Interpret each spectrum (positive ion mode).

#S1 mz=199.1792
m=80.948 h=40, m=82.945 h=18
m=84.959 h=29, m=102.970 h=7
m=114.091 h=100 <C6H12NO+ (C5H11N lost)>, m=120.980 h=4
m=125.002 h=3, m=125.985 h=4
m=131.117 h=76 <C6H15N2O+ (C5H8 lost)>, m=143.996 h=12
m=199.179 h=21 <C11H23N2O+ (precursor)>
Best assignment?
Ion formula probably C11H23N2O+. The call may need more than this one scan. Eluted at 0.7 min.
Ranked candidates for C11H22N2O [M+H]+: CC(=O)NCCCCNC1CCCC1: 0.12; none of these: 0.88

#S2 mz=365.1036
m=80.948 h=27, m=82.945 h=4
m=96.921 h=1, m=114.091 h=2
m=180.137 h=2, m=185.041 h=16 <C6H10NaO5+>
m=203.051 h=35 <C6H12NaO6+>, m=248.805 h=1
m=266.817 h=1, m=300.230 h=1
m=305.083 h=1, m=306.764 h=1
m=318.241 h=3, m=329.257 h=1
m=336.252 h=15, m=347.268 h=2
m=365.103 h=100 <C12H22NaO11+ (precursor)>
Which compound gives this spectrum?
Ion formula probably C12H22NaO11+. Eluted at 0.7 min.

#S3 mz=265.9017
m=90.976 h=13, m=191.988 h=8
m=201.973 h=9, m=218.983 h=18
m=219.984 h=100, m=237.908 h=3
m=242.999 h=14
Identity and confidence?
Reads as inorganic or metal-containing ion. Eluted at 0.6 min.

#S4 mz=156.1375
m=83.049 h=20 <C5H7O+ (C4H11N lost)>, m=84.081 h=1 <C5H10N+ (C4H8O lost)>
m=86.096 h=1, m=96.080 h=1 <C6H10N+ (C3H8O lost)>
m=98.060 h=2 <C5H8NO+ (C4H10 lost)>, m=98.096 h=6 <C6H12N+ (C3H6O lost)>
m=110.071 h=15, m=110.096 h=2 <C7H12N+ (C2H6O lost)>
m=113.963 h=2, m=114.055 h=1
m=114.090 h=1 <C6H12NO+ (C3H6 lost)>, m=114.965 h=1
m=138.054 h=1, m=138.091 h=1
m=139.111 h=1 <C9H15O+ (NH3 lost)>, m=156.137 h=100 <C9H18NO+ (precursor)>
Annotation?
Likely formula C9H17NO ([M+H]+, ion C9H18NO+). This scan alone may not settle the call. Eluted at 0.8 min.
Ranked candidates for C9H17NO [M+H]+: 3-methyl-N-(2-methylpropyl)but-2-enamide, CC(C)=CC(=O)NCC(C)C: 0.21; Triacetonamine, CC1(C)CC(=O)CC(C)(C)N1: 0.09; none of these: 0.70

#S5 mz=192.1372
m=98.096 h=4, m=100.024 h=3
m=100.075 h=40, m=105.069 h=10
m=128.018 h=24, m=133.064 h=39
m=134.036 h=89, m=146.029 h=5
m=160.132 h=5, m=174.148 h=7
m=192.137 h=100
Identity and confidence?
Ion formula C12H18NO+; adduct and structure open. This scan alone may not settle the call. Eluted at 0.7 min.

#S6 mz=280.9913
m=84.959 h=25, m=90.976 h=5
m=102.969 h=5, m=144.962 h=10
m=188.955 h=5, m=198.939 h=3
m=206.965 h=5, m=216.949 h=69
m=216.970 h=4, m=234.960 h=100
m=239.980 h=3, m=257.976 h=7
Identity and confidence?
Reads as inorganic or metal-containing ion. Eluted at 0.6 min.

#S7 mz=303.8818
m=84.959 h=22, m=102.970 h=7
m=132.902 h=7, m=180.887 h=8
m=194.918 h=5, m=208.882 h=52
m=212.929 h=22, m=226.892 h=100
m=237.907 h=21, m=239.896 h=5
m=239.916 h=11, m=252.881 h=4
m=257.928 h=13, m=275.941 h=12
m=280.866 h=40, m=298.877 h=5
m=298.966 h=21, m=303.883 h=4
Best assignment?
Reads as inorganic or metal-containing ion. Eluted at 0.5 min.

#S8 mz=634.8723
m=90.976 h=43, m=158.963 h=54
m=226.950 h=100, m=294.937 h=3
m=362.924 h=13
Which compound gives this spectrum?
Reads as inorganic or metal-containing ion. Eluted at 0.6 min.

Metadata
Source given for the study: environmental samples
Mass spectrometer: Q Exactive
Preparation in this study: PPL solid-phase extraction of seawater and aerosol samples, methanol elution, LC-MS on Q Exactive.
Sample: extract: PPL solid-phase extraction, methanol elution; time: bloom 1
Dataset: IIN - MART2018 Sea Spray Aerosol
Keywords: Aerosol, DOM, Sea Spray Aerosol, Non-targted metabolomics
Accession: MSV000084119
